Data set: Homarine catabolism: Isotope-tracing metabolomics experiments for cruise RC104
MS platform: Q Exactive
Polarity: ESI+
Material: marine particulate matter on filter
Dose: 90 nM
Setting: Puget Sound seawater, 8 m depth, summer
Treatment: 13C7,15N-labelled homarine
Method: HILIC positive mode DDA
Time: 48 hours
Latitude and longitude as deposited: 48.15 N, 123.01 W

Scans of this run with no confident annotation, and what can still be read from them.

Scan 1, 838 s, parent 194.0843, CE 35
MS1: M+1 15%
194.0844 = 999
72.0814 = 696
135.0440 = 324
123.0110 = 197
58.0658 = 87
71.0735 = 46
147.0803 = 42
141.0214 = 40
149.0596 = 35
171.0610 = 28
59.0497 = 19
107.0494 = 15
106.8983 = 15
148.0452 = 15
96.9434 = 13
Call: Tentative composition C7H16NO3S+.

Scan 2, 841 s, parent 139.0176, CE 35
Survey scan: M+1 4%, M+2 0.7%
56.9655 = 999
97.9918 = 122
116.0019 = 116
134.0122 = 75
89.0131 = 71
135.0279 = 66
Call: Likely inorganic or metal-containing ion. This scan alone may not settle the call.

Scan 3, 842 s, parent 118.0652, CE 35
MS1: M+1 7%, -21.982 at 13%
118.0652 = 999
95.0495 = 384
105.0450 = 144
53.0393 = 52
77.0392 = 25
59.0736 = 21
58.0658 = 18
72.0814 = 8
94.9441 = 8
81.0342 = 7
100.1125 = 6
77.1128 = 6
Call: Tentative composition C8H8N+.

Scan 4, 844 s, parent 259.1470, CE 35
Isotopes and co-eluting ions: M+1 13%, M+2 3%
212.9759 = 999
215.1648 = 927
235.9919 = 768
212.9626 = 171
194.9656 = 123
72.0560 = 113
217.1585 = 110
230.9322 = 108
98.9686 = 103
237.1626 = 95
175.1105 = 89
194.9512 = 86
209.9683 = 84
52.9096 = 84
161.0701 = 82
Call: Likely inorganic or metal-containing ion. This scan alone may not settle the call.

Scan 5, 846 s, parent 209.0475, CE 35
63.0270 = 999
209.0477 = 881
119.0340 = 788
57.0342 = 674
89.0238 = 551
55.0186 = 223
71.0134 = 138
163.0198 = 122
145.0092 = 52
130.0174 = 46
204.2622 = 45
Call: Assigned ions: 119.0340 C4H7O4+, 89.0238 C3H5O3+, 71.0134 C3H3O2+, 63.0270 C2H7S+, 57.0342 C3H5O+, 55.0186 C3H3O+. Tentative composition C7H13O5S+.
Ranked candidates for C7H13O5S [M]+: C[S+](C)CC(C(=O)O)C(O)C(=O)O (in silico), p=0.09; C[S+](C)CC(O)C(O)C(=O)C(=O)O (in silico), p=0.07; something else, p=0.84

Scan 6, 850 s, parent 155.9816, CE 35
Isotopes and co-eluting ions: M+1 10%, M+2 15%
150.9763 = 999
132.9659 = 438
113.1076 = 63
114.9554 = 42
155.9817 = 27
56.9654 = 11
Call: Likely inorganic or metal-containing ion.

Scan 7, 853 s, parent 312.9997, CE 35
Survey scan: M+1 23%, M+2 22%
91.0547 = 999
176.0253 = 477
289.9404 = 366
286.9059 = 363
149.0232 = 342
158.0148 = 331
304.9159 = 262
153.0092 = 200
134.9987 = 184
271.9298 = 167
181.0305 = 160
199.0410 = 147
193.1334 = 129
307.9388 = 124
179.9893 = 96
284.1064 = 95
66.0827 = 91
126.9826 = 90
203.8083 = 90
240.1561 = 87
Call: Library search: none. No confident formula. Fragments with one fitting formula: 149.0232 C8H5O3+, 91.0547 C7H7+. Possible markers: 149.0232 (phthalate), 91.0547 (benzyl or tropylium).

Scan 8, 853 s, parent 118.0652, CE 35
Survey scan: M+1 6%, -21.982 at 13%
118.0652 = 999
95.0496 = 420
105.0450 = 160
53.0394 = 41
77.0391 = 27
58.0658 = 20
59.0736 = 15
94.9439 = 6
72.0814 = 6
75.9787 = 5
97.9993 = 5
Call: Tentative composition C8H8N+.
